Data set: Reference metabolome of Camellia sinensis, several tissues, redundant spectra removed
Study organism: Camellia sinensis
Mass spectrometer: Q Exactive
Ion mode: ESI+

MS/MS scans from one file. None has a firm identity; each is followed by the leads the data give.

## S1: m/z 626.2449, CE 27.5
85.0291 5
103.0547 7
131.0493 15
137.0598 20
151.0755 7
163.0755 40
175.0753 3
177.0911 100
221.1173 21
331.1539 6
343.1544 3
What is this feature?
C29H40NO14+; most likely C29H36O14 as [M+NH4]+. No structure assigned.
Chance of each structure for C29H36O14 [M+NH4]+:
- COc1cc(C2Oc3c(OC)cc(CCCO)cc3C2COC2OC(COC(=O)CC(=O)O)C(O)C(O)C2O)ccc1O (in silico) (19%)
- none of these (81%)
Peaks:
- m/z 85.0291 C4H5O2+
- m/z 103.0547 C8H7+
- m/z 131.0493 C9H7O+
- m/z 137.0598 C8H9O2+
- m/z 151.0755 C9H11O2+
- m/z 163.0755 C10H11O2+
- m/z 177.0911 C11H13O2+
- m/z 221.1173 C13H17O3+
- m/z 331.1539 C19H23O5+

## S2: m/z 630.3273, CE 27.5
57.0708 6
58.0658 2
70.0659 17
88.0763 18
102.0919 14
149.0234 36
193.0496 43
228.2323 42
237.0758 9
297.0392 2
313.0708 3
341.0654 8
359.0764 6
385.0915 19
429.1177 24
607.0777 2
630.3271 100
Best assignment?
Ranked ion formulas (unconfirmed): C34H48NO10+ (score 0.81, explains 87%). Assuming C34H48NO10+: peaks explained: 429.1177 C22H21O9+, 385.0915 C20H17O8+, 359.0764 C18H15O8+, 341.0654 C18H13O7+, 313.0708 C17H13O6+, 297.0392 C16H9O6+, 237.0758 C12H13O5+, 228.2323 C14H30NO+, 193.0496 C10H9O4+, 149.0234 C8H5O3+, 102.0919 C5H12NO+, 88.0763 C4H10NO+, 70.0659 C4H8N+, 58.0658 C3H8N+, 57.0708 C4H9+.

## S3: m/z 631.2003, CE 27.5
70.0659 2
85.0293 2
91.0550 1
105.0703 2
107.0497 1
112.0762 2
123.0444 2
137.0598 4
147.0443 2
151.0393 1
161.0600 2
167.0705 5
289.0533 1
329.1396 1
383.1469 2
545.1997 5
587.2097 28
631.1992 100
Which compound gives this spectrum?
Best ion formula, uncertain: C29H36NaO14+.
Peaks:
- m/z 85.0293 C4H5O2+
- m/z 91.0550 C7H7+
- m/z 105.0703 C8H9+
- m/z 107.0497 C7H7O+
- m/z 123.0444 C7H7O2+
- m/z 137.0598 C8H9O2+
- m/z 147.0443 C9H7O2+
- m/z 151.0393 C8H7O3+
- m/z 161.0600 C10H9O2+
- m/z 167.0705 C9H11O3+
- m/z 289.0533 C9H14NaO9+
- m/z 329.1396 C19H21O5+
- m/z 383.1469 C20H24NaO6+
- m/z 545.1997 C26H34NaO11+ (loss of C3H2O3)
- m/z 587.2097 C28H36NaO12+ (loss of CO2)
- m/z 631.1992 C29H36NaO14+ precursor

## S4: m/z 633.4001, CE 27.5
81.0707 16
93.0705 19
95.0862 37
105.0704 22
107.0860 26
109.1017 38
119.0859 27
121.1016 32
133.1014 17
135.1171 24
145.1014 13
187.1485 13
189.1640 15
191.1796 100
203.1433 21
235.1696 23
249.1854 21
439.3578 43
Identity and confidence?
[M+H]+ of C36H56O9; a weak lead is Calenduloside E, CC1(C)CCC2(C(=O)O)CCC3(C)C(=CCC4C5(C)CCC(OC6OC(C(=O)O)C(O)C(O)C6O)C(C)(C)C5CCC43C)C2C1 or something close to it.
Chance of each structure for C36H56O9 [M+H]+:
- Calenduloside E, CC1(C)CCC2(C(=O)O)CCC3(C)C(=CCC4C5(C)CCC(OC6OC(C(=O)O)C(O)C(O)C6O)C(C)(C)C5CCC43C)C2C1 (57%)
- CC1CCC2(C(=O)O)CCC3(C)C(=CCC4C5(C)CCC(OC(=O)C(O)C(O)C(O)C(O)C=O)C(C)(C)C5CCC43C)C2C1C (17%)
- none of these (26%)
Peaks:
- m/z 81.0707 C6H9+
- m/z 93.0705 C7H9+
- m/z 95.0862 C7H11+
- m/z 105.0704 C8H9+
- m/z 107.0860 C8H11+
- m/z 109.1017 C8H13+
- m/z 119.0859 C9H11+
- m/z 121.1016 C9H13+
- m/z 133.1014 C10H13+
- m/z 135.1171 C10H15+
- m/z 145.1014 C11H13+
- m/z 187.1485 C14H19+
- m/z 189.1640 C14H21+
- m/z 191.1796 C14H23+
- m/z 203.1433 C14H19O+
- m/z 235.1696 C15H23O2+
- m/z 249.1854 C16H25O2+
- m/z 439.3578 C30H47O2+

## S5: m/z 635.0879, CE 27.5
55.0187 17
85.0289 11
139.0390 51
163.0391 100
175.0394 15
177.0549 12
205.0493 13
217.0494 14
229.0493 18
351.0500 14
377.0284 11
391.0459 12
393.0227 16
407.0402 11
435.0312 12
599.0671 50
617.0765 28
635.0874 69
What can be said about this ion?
[M+H]+ of C27H22O18; a weak lead is Corilagin, O=C(OC1OC2COC(=O)c3cc(O)c(O)c(O)c3-c3c(cc(O)c(O)c3O)C(=O)OC(C2O)C1O)c1cc(O)c(O)c(O)c1 or something close to it.
Chance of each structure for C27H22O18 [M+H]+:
- Corilagin, O=C(OC1OC2COC(=O)c3cc(O)c(O)c(O)c3-c3c(cc(O)c(O)c3O)C(=O)OC(C2O)C1O)c1cc(O)c(O)c(O)c1 (58%)
- none of these (42%)
Peaks:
- m/z 55.0187 C3H3O+
- m/z 85.0289 C4H5O2+
- m/z 139.0390 C7H7O3+
- m/z 163.0391 C9H7O3+
- m/z 175.0394 C10H7O3+
- m/z 177.0549 C10H9O3+
- m/z 205.0493 C11H9O4+
- m/z 217.0494 C12H9O4+
- m/z 229.0493 C13H9O4+
- m/z 351.0500 C19H11O7+
- m/z 391.0459 C21H11O8+
- m/z 407.0402 C21H11O9+
- m/z 599.0671 C27H19O16+ (loss of 2 H2O)
- m/z 617.0765 C27H21O17+ (loss of H2O)
- m/z 635.0874 C27H23O18+ precursor

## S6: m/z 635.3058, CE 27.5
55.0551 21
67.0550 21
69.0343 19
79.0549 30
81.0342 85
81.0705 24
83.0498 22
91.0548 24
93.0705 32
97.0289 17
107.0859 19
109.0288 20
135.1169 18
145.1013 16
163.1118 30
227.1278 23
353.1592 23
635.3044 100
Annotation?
Ranked ion formulas (unconfirmed): C33H47O12+ (score 0.53, explains 87%). If right, neutral C33H46O12, [M+H]+. Assuming C33H47O12+: peaks explained: 353.1592 C18H25O7+, 227.1278 C12H19O4+, 163.1118 C11H15O+, 145.1013 C11H13+, 135.1169 C10H15+, 109.0288 C6H5O2+, 107.0859 C8H11+, 97.0289 C5H5O2+, 93.0705 C7H9+, 91.0548 C7H7+, 83.0498 C5H7O+, 81.0705 C6H9+, 81.0342 C5H5O+, 79.0549 C6H7+, 69.0343 C4H5O+, 67.0550 C5H7+, 55.0551 C4H7+.

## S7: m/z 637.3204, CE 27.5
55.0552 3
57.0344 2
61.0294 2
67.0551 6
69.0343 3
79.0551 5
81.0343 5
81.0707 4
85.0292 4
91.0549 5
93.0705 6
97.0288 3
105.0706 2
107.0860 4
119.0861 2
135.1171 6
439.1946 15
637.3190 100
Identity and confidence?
C31H50NaO12+; most likely C31H50O12 as [M+Na]+. No structure assigned.
Peaks:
- m/z 55.0552 C4H7+
- m/z 57.0344 C3H5O+
- m/z 61.0294 C2H5O2+
- m/z 67.0551 C5H7+
- m/z 69.0343 C4H5O+
- m/z 79.0551 C6H7+
- m/z 81.0343 C5H5O+
- m/z 81.0707 C6H9+
- m/z 85.0292 C4H5O2+
- m/z 91.0549 C7H7+
- m/z 93.0705 C7H9+
- m/z 97.0288 C5H5O2+
- m/z 105.0706 C8H9+
- m/z 107.0860 C8H11+
- m/z 119.0861 C9H11+
- m/z 135.1171 C10H15+
- m/z 439.1946 C20H32NaO9+
- m/z 637.3190 C31H50NaO12+ precursor

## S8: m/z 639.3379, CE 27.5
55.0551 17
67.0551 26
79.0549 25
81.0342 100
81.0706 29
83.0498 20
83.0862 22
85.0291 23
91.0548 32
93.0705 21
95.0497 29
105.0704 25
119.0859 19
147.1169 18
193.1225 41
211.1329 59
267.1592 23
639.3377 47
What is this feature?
Best ion formula, uncertain: C33H51O12+.
Peaks:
- m/z 55.0551 C4H7+
- m/z 67.0551 C5H7+
- m/z 79.0549 C6H7+
- m/z 81.0342 C5H5O+
- m/z 81.0706 C6H9+
- m/z 83.0498 C5H7O+
- m/z 83.0862 C6H11+
- m/z 85.0291 C4H5O2+
- m/z 91.0548 C7H7+
- m/z 93.0705 C7H9+
- m/z 95.0497 C6H7O+
- m/z 105.0704 C8H9+
- m/z 119.0859 C9H11+
- m/z 147.1169 C11H15+
- m/z 193.1225 C12H17O2+
- m/z 211.1329 C12H19O3+
- m/z 267.1592 C15H23O4+
- m/z 639.3377 C33H51O12+ precursor

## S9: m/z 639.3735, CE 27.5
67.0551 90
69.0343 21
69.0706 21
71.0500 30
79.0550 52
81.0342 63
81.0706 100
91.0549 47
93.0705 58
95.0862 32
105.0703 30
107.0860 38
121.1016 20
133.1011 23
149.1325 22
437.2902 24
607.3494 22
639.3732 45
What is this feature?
Losses from the precursor: CH4O to 607.3494. Low-mass fragments fit 149.1325 C11H17+, 133.1011 C10H13+, 121.1016 C9H13+, 107.0860 C8H11+, 105.0703 C8H9+, 95.0862 C7H11+, 93.0705 C7H9+, 91.0549 C7H7+, 81.0706 C6H9+, 81.0342 C5H5O+, 79.0550 C6H7+, 69.0706 C5H9+. Often a marker: 91.0549 (benzyl or tropylium); isomers are possible.

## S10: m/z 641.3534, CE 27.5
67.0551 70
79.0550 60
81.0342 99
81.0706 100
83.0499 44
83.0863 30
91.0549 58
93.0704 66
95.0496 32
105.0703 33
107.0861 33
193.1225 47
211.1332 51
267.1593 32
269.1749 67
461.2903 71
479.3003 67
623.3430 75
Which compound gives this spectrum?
Best ion formula, uncertain: C33H53O12+.
Peaks:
- m/z 67.0551 C5H7+
- m/z 79.0550 C6H7+
- m/z 81.0342 C5H5O+
- m/z 81.0706 C6H9+
- m/z 83.0499 C5H7O+
- m/z 83.0863 C6H11+
- m/z 91.0549 C7H7+
- m/z 93.0704 C7H9+
- m/z 95.0496 C6H7O+
- m/z 105.0703 C8H9+
- m/z 107.0861 C8H11+
- m/z 193.1225 C12H17O2+
- m/z 211.1332 C12H19O3+
- m/z 267.1593 C15H23O4+
- m/z 269.1749 C15H25O4+
- m/z 461.2903 C27H41O6+
- m/z 479.3003 C27H43O7+
- m/z 623.3430 C33H51O11+ (loss of H2O)

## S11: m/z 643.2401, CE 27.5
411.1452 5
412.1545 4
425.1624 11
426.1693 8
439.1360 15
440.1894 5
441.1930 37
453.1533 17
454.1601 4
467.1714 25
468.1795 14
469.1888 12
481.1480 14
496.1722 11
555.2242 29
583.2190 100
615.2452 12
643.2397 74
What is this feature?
C34H35N4O9+; most likely C34H34N4O9 as [M+H]+. No structure assigned.
Peaks:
- m/z 412.1545 C26H22NO4+
- m/z 425.1624 C25H21N4O3+
- m/z 453.1533 C23H23N3O7+•
- m/z 454.1601 C23H24N3O7+
- m/z 469.1888 C27H25N4O4+
- m/z 481.1480 C24H23N3O8+•
- m/z 496.1722 C25H26N3O8+
- m/z 555.2242 C31H31N4O6+ (loss of C3H4O3)
- m/z 583.2190 C32H31N4O7+ (loss of C2H4O2)
- m/z 615.2452 C33H35N4O8+ (loss of CO)
- m/z 643.2397 C34H35N4O9+ precursor

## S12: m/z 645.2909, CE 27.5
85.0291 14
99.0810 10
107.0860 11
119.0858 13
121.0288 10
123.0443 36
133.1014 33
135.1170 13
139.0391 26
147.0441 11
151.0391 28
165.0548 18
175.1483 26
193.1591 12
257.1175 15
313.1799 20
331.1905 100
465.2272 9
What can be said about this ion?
C34H45O12+; most likely C34H44O12 as [M+H]+. No structure assigned.
Peaks:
- m/z 85.0291 C4H5O2+
- m/z 99.0810 C6H11O+
- m/z 107.0860 C8H11+
- m/z 119.0858 C9H11+
- m/z 121.0288 C7H5O2+
- m/z 123.0443 C7H7O2+
- m/z 133.1014 C10H13+
- m/z 135.1170 C10H15+
- m/z 139.0391 C7H7O3+
- m/z 147.0441 C9H7O2+
- m/z 151.0391 C8H7O3+
- m/z 165.0548 C9H9O3+
- m/z 175.1483 C13H19+
- m/z 193.1591 C13H21O+
- m/z 257.1175 C16H17O3+
- m/z 313.1799 C20H25O3+
- m/z 331.1905 C20H27O4+
- m/z 465.2272 C28H33O6+

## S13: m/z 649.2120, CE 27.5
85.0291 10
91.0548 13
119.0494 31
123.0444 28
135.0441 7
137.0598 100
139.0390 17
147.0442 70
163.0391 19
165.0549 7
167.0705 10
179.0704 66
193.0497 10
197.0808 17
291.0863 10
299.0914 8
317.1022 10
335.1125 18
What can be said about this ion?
[M+H]+ of C31H36O15; a weak lead is COc1cc(C(c2c(O)cc(O)c3c2OC(c2ccc(O)c(O)c2)C(O)C3)C(CO)OC2OC(CO)C(O)C(O)C2O)ccc1O or something close to it.
Peaks:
- m/z 85.0291 C4H5O2+
- m/z 91.0548 C7H7+
- m/z 119.0494 C8H7O+
- m/z 123.0444 C7H7O2+
- m/z 135.0441 C8H7O2+
- m/z 137.0598 C8H9O2+
- m/z 139.0390 C7H7O3+
- m/z 147.0442 C9H7O2+
- m/z 163.0391 C9H7O3+
- m/z 165.0549 C9H9O3+
- m/z 167.0705 C9H11O3+
- m/z 179.0704 C10H11O3+
- m/z 193.0497 C10H9O4+
- m/z 197.0808 C10H13O4+
- m/z 291.0863 C15H15O6+
- m/z 299.0914 C17H15O5+
- m/z 317.1022 C17H17O6+
- m/z 335.1125 C17H19O7+

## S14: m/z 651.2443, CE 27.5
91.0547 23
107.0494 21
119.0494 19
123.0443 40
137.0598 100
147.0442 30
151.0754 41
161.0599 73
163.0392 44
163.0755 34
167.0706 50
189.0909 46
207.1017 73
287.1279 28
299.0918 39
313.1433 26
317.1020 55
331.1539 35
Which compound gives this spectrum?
Ranked ion formulas (unconfirmed): C35H39O12+ (score 0.64, explains 100%). If right, neutral C35H38O12, [M+H]+. Assuming C35H39O12+: fragment formulas: 331.1539 C19H23O5+, 317.1020 C17H17O6+, 313.1433 C19H21O4+, 299.0918 C17H15O5+, 287.1279 C17H19O4+, 207.1017 C12H15O3+, 189.0909 C12H13O2+, 167.0706 C9H11O3+, 163.0755 C10H11O2+, 163.0392 C9H7O3+, 161.0599 C10H9O2+, 151.0754 C9H11O2+, 147.0442 C9H7O2+, 137.0598 C8H9O2+, 123.0443 C7H7O2+, 119.0494 C8H7O+, 107.0494 C7H7O+, 91.0547 C7H7+.

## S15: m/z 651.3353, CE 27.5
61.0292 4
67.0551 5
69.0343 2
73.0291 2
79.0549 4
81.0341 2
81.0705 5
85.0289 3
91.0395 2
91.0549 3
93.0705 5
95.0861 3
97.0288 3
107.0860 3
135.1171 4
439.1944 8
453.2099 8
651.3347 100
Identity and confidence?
C32H52NaO12+; most likely C32H52O12 as [M+Na]+. No structure assigned.
Peaks:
- m/z 61.0292 C2H5O2+
- m/z 67.0551 C5H7+
- m/z 69.0343 C4H5O+
- m/z 73.0291 C3H5O2+
- m/z 79.0549 C6H7+
- m/z 81.0341 C5H5O+
- m/z 81.0705 C6H9+
- m/z 85.0289 C4H5O2+
- m/z 91.0395 C3H7O3+
- m/z 91.0549 C7H7+
- m/z 93.0705 C7H9+
- m/z 95.0861 C7H11+
- m/z 97.0288 C5H5O2+
- m/z 107.0860 C8H11+
- m/z 135.1171 C10H15+
- m/z 439.1944 C20H32NaO9+
- m/z 453.2099 C21H34NaO9+
- m/z 651.3347 C32H52NaO12+ precursor

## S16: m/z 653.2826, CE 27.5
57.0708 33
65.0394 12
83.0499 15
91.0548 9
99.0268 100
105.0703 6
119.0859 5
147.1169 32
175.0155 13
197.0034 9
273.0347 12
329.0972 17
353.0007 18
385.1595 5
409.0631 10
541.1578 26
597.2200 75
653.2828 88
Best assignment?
Losses from the precursor: C4H8 to 597.2200. Low-mass fragments fit 147.1169 C11H15+, 119.0859 C9H11+, 105.0703 C8H9+, 91.0548 C7H7+, 83.0499 C5H7O+.

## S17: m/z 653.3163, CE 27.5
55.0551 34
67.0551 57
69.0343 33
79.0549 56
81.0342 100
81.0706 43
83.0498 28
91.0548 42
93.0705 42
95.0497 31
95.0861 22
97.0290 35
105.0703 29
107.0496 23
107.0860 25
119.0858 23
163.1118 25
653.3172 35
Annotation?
Low-mass fragments fit 163.1118 C11H15O+, 119.0858 C9H11+, 107.0860 C8H11+, 107.0496 C7H7O+, 105.0703 C8H9+, 97.0290 C5H5O2+, 95.0861 C7H11+, 95.0497 C6H7O+, 93.0705 C7H9+, 91.0548 C7H7+, 83.0498 C5H7O+, 81.0706 C6H9+, 81.0342 C5H5O+, 79.0549 C6H7+. Often a marker: 91.0548 (benzyl or tropylium); isomers are possible.

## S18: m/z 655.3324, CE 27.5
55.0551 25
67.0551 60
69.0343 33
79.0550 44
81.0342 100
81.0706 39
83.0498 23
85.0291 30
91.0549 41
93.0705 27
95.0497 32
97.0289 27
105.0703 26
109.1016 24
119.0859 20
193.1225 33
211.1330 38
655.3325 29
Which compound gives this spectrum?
Best ion formula, uncertain: C33H51O13+.
Peaks:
- m/z 55.0551 C4H7+
- m/z 67.0551 C5H7+
- m/z 69.0343 C4H5O+
- m/z 79.0550 C6H7+
- m/z 81.0342 C5H5O+
- m/z 81.0706 C6H9+
- m/z 83.0498 C5H7O+
- m/z 85.0291 C4H5O2+
- m/z 91.0549 C7H7+
- m/z 93.0705 C7H9+
- m/z 95.0497 C6H7O+
- m/z 97.0289 C5H5O2+
- m/z 105.0703 C8H9+
- m/z 109.1016 C8H13+
- m/z 119.0859 C9H11+
- m/z 193.1225 C12H17O2+
- m/z 211.1330 C12H19O3+
- m/z 655.3325 C33H51O13+ precursor

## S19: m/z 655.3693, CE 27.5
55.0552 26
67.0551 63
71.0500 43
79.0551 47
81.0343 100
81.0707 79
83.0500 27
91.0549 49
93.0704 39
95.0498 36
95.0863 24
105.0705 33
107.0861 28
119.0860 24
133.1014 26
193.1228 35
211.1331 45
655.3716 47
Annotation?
Low-mass fragments fit 133.1014 C10H13+, 119.0860 C9H11+, 107.0861 C8H11+, 105.0705 C8H9+, 95.0863 C7H11+, 95.0498 C6H7O+, 93.0704 C7H9+, 91.0549 C7H7+, 81.0707 C6H9+, 81.0343 C5H5O+. Often a marker: 91.0549 (benzyl or tropylium); isomers are possible.

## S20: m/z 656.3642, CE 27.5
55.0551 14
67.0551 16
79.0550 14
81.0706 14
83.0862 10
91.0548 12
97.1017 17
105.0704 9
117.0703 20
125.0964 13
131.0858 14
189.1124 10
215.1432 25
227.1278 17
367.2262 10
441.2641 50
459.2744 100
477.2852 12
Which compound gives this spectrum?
C33H54NO12+; most likely C33H50O12 as [M+NH4]+. No structure assigned.
Peaks:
- m/z 55.0551 C4H7+
- m/z 67.0551 C5H7+
- m/z 79.0550 C6H7+
- m/z 81.0706 C6H9+
- m/z 83.0862 C6H11+
- m/z 91.0548 C7H7+
- m/z 97.1017 C7H13+
- m/z 105.0704 C8H9+
- m/z 117.0703 C9H9+
- m/z 125.0964 C8H13O+
- m/z 131.0858 C10H11+
- m/z 189.1124 C9H17O4+
- m/z 215.1432 C15H19O+
- m/z 227.1278 C12H19O4+
- m/z 459.2744 C27H39O6+
- m/z 477.2852 C27H41O7+

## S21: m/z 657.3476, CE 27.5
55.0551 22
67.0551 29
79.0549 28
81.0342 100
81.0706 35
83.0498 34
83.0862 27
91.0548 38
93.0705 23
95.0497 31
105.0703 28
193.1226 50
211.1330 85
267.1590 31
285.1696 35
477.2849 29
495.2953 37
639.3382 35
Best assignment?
C33H53O13+; most likely C33H52O13 as [M+H]+. No structure assigned.
Peaks:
- m/z 55.0551 C4H7+
- m/z 67.0551 C5H7+
- m/z 79.0549 C6H7+
- m/z 81.0342 C5H5O+
- m/z 81.0706 C6H9+
- m/z 83.0498 C5H7O+
- m/z 83.0862 C6H11+
- m/z 91.0548 C7H7+
- m/z 93.0705 C7H9+
- m/z 95.0497 C6H7O+
- m/z 105.0703 C8H9+
- m/z 193.1226 C12H17O2+
- m/z 211.1330 C12H19O3+
- m/z 267.1590 C15H23O4+
- m/z 285.1696 C15H25O5+
- m/z 477.2849 C27H41O7+
- m/z 495.2953 C27H43O8+
- m/z 639.3382 C33H51O12+ (loss of H2O)

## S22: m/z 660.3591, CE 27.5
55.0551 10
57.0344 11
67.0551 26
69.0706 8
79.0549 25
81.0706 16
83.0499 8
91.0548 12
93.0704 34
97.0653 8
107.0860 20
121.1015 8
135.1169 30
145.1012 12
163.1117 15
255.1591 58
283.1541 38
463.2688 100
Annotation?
C32H54NO13+; most likely C32H50O13 as [M+NH4]+. No structure assigned.
Peaks:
- m/z 55.0551 C4H7+
- m/z 57.0344 C3H5O+
- m/z 67.0551 C5H7+
- m/z 69.0706 C5H9+
- m/z 79.0549 C6H7+
- m/z 81.0706 C6H9+
- m/z 83.0499 C5H7O+
- m/z 91.0548 C7H7+
- m/z 93.0704 C7H9+
- m/z 97.0653 C6H9O+
- m/z 107.0860 C8H11+
- m/z 121.1015 C9H13+
- m/z 135.1169 C10H15+
- m/z 145.1012 C11H13+
- m/z 163.1117 C11H15O+
- m/z 255.1591 C14H23O4+
- m/z 283.1541 C15H23O5+
- m/z 463.2688 C26H39O7+

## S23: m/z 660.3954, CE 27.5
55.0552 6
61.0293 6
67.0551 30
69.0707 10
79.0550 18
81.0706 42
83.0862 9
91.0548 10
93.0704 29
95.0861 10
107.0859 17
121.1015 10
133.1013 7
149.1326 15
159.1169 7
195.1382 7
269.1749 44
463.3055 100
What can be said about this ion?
C33H58NO12+; most likely C33H54O12 as [M+NH4]+. No structure assigned.
Peaks:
- m/z 55.0552 C4H7+
- m/z 61.0293 C2H5O2+
- m/z 67.0551 C5H7+
- m/z 69.0707 C5H9+
- m/z 79.0550 C6H7+
- m/z 81.0706 C6H9+
- m/z 83.0862 C6H11+
- m/z 91.0548 C7H7+
- m/z 93.0704 C7H9+
- m/z 95.0861 C7H11+
- m/z 107.0859 C8H11+
- m/z 121.1015 C9H13+
- m/z 133.1013 C10H13+
- m/z 149.1326 C11H17+
- m/z 159.1169 C12H15+
- m/z 195.1382 C12H19O2+
- m/z 269.1749 C15H25O4+
- m/z 463.3055 C27H43O6+

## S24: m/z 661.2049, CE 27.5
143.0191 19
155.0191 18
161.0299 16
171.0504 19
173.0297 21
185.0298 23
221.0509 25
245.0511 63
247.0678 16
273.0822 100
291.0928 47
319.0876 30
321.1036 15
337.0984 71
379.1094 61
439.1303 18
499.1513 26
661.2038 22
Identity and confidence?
Losses from the precursor: C6H10O5 to 499.1513, C12H20O10 to 337.0984.

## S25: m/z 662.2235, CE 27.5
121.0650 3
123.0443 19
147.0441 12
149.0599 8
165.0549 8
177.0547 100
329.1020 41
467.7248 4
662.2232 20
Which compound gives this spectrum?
Best ion formula, uncertain: C35H36NO12+.
Peaks:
- m/z 123.0443 C7H7O2+
- m/z 147.0441 C9H7O2+
- m/z 149.0599 C9H9O2+
- m/z 165.0549 C9H9O3+
- m/z 177.0547 C10H9O3+
- m/z 329.1020 C18H17O6+
- m/z 662.2232 C35H36NO12+ precursor
